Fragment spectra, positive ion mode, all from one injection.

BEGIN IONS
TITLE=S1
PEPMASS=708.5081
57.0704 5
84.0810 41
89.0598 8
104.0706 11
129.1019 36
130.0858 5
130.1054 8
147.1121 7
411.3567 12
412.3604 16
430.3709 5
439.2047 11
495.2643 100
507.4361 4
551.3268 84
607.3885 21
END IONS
Fragments with one fitting formula: 147.1121 C6H15N2O2+, 129.1019 C6H13N2O+, 104.0706 C4H10NO2+, 89.0598 C4H9O2+, 84.0810 C5H10N+, 57.0704 C4H9+. Commonly read as 84.0810 (lysine or pipecolate immonium), though other structures fit. No formula scored well. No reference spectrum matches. RT 1301 s.

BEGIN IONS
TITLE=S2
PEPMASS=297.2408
57.0705 93 C4H9+
59.0496 19 C3H7O+
67.0546 19 C5H7+
69.0703 5 C5H9+
81.0701 16 C6H9+
83.0855 4 C6H11+
93.0699 8 C7H9+
95.0856 22 C7H11+
97.1011 4 C7H13+
109.1010 28 C8H13+
111.0440 4 C6H7O2+
113.0958 4 C7H13O+
119.0853 67 C9H11+
121.1009 15 C9H13+
123.1166 5 C9H15+
127.1114 100 C8H15O+
133.1006 8 C10H13+
135.1167 44 C10H15+
137.0956 17 C9H13O+
139.1113 6 C9H15O+
149.1328 5 C11H17+
159.1162 7 C12H15+
195.1736 44 C13H23O+
237.2229 4
243.2103 28 C18H27+ (3 H2O lost)
261.2201 42 C18H29O+ (2 H2O lost)
279.2310 57 C18H31O2+ (H2O lost)
297.2385 5 C18H33O3+ precursor
END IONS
Tentatively the lipid FA 18:2;O (C18H32O3, [M+H]+). Estimated probability 0.50. RT 1301 s.

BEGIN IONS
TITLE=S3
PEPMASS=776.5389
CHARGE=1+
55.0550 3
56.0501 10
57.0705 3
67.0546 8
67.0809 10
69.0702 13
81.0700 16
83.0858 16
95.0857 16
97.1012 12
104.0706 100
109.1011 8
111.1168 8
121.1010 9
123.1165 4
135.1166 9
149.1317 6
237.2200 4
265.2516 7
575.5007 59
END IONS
Fragments with one fitting formula: 149.1317 C11H17+, 135.1166 C10H15+, 121.1010 C9H13+, 111.1168 C8H15+, 109.1011 C8H13+, 104.0706 C4H10NO2+, 97.1012 C7H13+, 95.0857 C7H11+, 83.0858 C6H11+, 81.0700 C6H9+, 69.0702 C5H9+, 67.0546 C5H7+. No formula scored well. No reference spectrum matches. RT 1303 s.

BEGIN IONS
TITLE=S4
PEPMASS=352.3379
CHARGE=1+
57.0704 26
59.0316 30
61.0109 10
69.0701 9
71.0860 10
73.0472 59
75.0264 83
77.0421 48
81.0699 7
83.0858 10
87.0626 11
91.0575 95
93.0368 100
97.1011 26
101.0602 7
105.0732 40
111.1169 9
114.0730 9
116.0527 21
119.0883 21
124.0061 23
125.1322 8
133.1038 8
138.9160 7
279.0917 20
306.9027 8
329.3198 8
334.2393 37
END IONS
Fragments with one fitting formula: 125.1322 C9H17+, 111.1169 C8H15+, 101.0602 C5H9O2+, 97.1011 C7H13+, 83.0858 C6H11+, 81.0699 C6H9+, 71.0860 C5H11+, 69.0701 C5H9+, 57.0704 C4H9+. No formula scored well. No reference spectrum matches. RT 1303 s.

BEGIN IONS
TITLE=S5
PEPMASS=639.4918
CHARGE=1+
60.0449 14 C2H6NO+
69.0703 5 C5H9+
81.0701 4 C6H9+
83.0857 7 C6H11+
88.0395 6 C3H6NO2+
95.0857 5 C7H11+
97.1011 6 C7H13+
106.0498 42 C3H8NO3+
109.1010 3
111.1168 3
116.0339 4
121.1010 5 C9H13+
135.1165 6 C10H15+
145.0602 83 C5H9N2O3+
163.0706 6 C5H11N2O4+
187.0706 4
219.2101 4
237.2203 100 C16H29O+
252.2314 3
266.2468 44 C17H32NO+
284.2568 4
294.2416 30 C18H32NO2+
310.2357 3
312.2516 10 C18H34NO3+
381.2732 28 C21H37N2O4+
399.2843 12 C21H39N2O5+
END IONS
C36H67N2O7+; most likely C36H66N2O7 as [M+H]+. No structure assigned. Estimated probability 1.00. RT 1304 s.
Possible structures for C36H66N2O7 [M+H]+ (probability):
- CC(C)CCCCCCCC=CCCC(=O)OC(CCCCCCCCCCC(C)C)CC(=O)NCC(=O)NC(CO)C(=O)O 0.30
- CCCCCC=CCCCCCCCC(=O)OC(CCCCCCCC)CCCCCCC(=O)NCC(=O)NC(CO)C(=O)O 0.11
- something else 0.59

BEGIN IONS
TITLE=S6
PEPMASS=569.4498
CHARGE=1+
70.0654 29 C4H8N+
115.0864 100 C5H11N2O+
116.0704 4 C5H10NO2+
135.1165 4
249.1945 3
277.1906 12 C16H25N2O2+
295.2005 37 C16H27N2O3+
296.1842 10 C16H26NO4+
313.2111 17 C16H29N2O4+
331.2216 4
371.3244 4
END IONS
C32H61N2O6+; most likely C32H60N2O6 as [M+H]+. No structure assigned. This scan alone may not settle the call. Estimated probability 0.87. RT 1305 s.

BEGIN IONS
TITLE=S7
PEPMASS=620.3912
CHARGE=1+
57.0705 8 C4H9+
67.0546 4
86.0965 4
89.0599 12
95.0856 5 C7H11+
109.1011 10 C8H13+
133.0855 8
173.1166 5 C9H17O3+
184.0727 100 C5H15NO4P+
250.2524 11 C17H32N+
251.2556 4
277.2158 5 C18H29O2+
332.2239 4
333.2264 7 C17H33O6+
334.2222 10 C16H32NO6+
465.3540 6
479.3716 20 C29H51O5+
END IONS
Tentative composition C31H59NO9P+. Estimated probability 0.89. RT 1307 s.

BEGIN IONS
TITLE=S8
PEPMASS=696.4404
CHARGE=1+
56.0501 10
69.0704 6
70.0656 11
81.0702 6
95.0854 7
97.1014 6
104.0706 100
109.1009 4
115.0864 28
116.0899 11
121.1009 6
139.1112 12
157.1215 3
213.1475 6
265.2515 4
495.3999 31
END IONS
Fragments with one fitting formula: 139.1112 C9H15O+, 121.1009 C9H13+, 115.0864 C5H11N2O+, 104.0706 C4H10NO2+, 97.1014 C7H13+, 95.0854 C7H11+, 81.0702 C6H9+, 70.0656 C4H8N+, 69.0704 C5H9+. Formula candidates: C36H62N3O10+ (score 0.11, explains 90%). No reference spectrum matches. RT 1307 s.

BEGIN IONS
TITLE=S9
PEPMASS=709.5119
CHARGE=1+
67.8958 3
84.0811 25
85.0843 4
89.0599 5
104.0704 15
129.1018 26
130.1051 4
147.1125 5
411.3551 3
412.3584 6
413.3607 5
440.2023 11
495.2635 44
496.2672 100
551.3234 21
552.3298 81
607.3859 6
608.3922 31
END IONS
Fragments with one fitting formula: 129.1018 C6H13N2O+, 104.0704 C4H10NO2+, 84.0811 C5H10N+. Commonly read as 84.0811 (lysine or pipecolate immonium), though other structures fit. No formula scored well. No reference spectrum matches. RT 1307 s.

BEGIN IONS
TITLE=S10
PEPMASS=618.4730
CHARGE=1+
57.0705 3
81.0702 3
97.1013 3
121.1009 3
150.0215 9 C4H8NO3S+
184.0730 14 C9H12O4+•
250.2520 65 C17H32N+
264.2675 7 C18H34N+
332.2240 100 C17H34NO3S+
346.2398 12 C18H36NO3S+
END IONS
[M+H]+ of C34H67NO6S; a weak lead is Flavocristamide A, CC(C)CCCCCCCCCC=CC(O)C(CS(=O)(=O)O)NC(=O)CC(O)CCCCCCCCCCCC(C)C or something close to it. Estimated probability 0.52. RT 1309 s.
Possible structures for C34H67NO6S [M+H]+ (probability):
- Flavocristamide A, CC(C)CCCCCCCCCC=CC(O)C(CS(=O)(=O)O)NC(=O)CC(O)CCCCCCCCCCCC(C)C 0.43
- CCCCCCCCCCCCC=CC(O)C(CS(=O)(=O)O)NC(=O)C(O)CCCCCCCCCCCCCCC 0.05
- something else 0.52

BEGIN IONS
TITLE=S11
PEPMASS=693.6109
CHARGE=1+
70.0655 32 C4H8N+
115.0864 100 C5H11N2O+
116.0703 8 C5H10NO2+
133.0967 4
265.2514 4
361.3199 9 C23H41N2O+
379.3303 19 C23H43N2O2+
380.3142 12 C23H42NO3+
397.3407 10 C23H45N2O3+
END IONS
C42H81N2O5+; most likely C42H80N2O5 as [M+H]+. No structure assigned. Estimated probability 0.98. RT 1310 s.
Possible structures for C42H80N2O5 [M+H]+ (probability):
- CCCCCCCCCCCCCCCC(CC(=O)NC(CCCN)C(=O)O)OC(=O)CCCCCCCCCC1CC1CCCCCC 0.24
- CCCCCCCCCC=CCCCCCCCC(=O)OC(CCCCCCCCC)CCCCCCCC(=O)NC(CCCN)C(=O)O 0.03
- CCCCCCCCC=CCCCCCCCCC(=O)OC(CCCCCCCCCCCCCCC)CC(=O)NC(CCCN)C(=O)O (in silico) 0.03
- something else 0.70

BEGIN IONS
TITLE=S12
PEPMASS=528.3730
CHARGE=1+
57.0703 10 C4H9+
66.9951 16
71.0858 19 C5H11+
89.0596 6
93.0007 9 C2H5O2S+
103.0388 10 C4H7O3+
105.0369 7 C4H9OS+
121.0312 45 C4H9O2S+
121.1013 6 C9H13+
139.0420 40 C4H11O3S+
217.1616 44 C12H25OS+
233.1563 10 C12H25O2S+
251.1666 20 C12H27O3S+
277.1812 45
278.1862 7
353.1810 8
371.1917 13 C16H35O5S2+
483.3172 100 C24H51O5S2+ (C2H7N lost)
524.4667 6
END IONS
Tentative composition C26H58NO5S2+. Estimated probability 0.61. RT 1310 s.
Possible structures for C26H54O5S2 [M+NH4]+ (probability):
- CCCCCCCCCCS(=O)CCOCCOCCS(=O)(=O)CCCCCCCCCC (in silico) 0.19
- something else 0.81

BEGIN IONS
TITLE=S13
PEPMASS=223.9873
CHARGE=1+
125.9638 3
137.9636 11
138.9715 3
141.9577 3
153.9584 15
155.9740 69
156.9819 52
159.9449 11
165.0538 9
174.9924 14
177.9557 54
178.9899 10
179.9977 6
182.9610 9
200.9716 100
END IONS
Likely inorganic or metal-containing ion. Estimated probability 0.80. RT 1311 s.

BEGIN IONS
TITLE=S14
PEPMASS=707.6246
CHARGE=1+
84.0810 87 C5H10N+
97.1012 3
116.0702 4
129.1018 100 C6H13N2O+
130.0860 16 C6H12NO2+
147.1122 22 C6H15N2O2+
155.0813 4
173.0914 4 C7H13N2O3+
265.2517 4 C18H33O+
348.3249 5 C23H42NO+
362.3398 5 C24H44NO+
375.3350 8 C24H43N2O+
380.3149 5 C23H42NO3+
393.3466 17 C24H45N2O2+
394.3297 4 C24H44NO3+
411.3563 57 C24H47N2O3+
425.3711 5
429.3673 23 C24H49N2O4+
707.6241 16 C43H83N2O5+ precursor
END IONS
Tentative composition C43H83N2O5+. Estimated probability 0.78. RT 1312 s.

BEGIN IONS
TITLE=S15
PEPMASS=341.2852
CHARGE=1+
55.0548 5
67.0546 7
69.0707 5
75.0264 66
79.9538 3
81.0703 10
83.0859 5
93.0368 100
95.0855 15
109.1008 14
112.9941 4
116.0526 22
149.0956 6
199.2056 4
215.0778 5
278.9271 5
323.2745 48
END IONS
Fragments with one fitting formula: 149.0956 C10H13O+, 109.1008 C8H13+, 95.0855 C7H11+, 83.0859 C6H11+, 81.0703 C6H9+, 67.0546 C5H7+. No formula scored well. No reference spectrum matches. RT 1312 s.

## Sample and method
Source: Loktanella acticola
Instrument: Q Exactive Plus
Preparation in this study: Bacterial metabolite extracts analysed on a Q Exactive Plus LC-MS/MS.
Setting: Wadden Sea isolate
Material: bacterial metabolite extract
Dataset: microbeMASST submission MPI Bremen
Tags: Bacteria, Metabolite extract
MassIVE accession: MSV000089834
